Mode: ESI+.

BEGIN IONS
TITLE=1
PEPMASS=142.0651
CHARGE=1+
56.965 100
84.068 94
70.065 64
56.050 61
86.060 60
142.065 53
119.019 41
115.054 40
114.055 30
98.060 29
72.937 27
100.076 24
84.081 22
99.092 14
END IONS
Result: Best ion formula, uncertain: C10H8N+. This spectrum alone may not be enough to confirm it. Some main peaks are unassigned, so the spectrum may be mixed. RT 0.5 min.

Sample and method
Sample origin: Mus musculus
MS platform: Q Exactive
Study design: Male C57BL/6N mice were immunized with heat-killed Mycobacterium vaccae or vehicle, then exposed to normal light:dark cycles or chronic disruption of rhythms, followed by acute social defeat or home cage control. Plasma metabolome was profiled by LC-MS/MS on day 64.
This injection: latitude and longitude as deposited: 40.10 N, 107.25 W; treatment: vehicle (borate-buffered saline); setting: chronic disruption of rhythms; time: day 64; material: blood plasma; method: C18 reverse phase, positive mode, Q Exactive; strain: C57BL/6N; social defeat: no (home cage control)
Project: ONR Primary - plasma
Tags: GNPS, sleep, metabolomics
MassIVE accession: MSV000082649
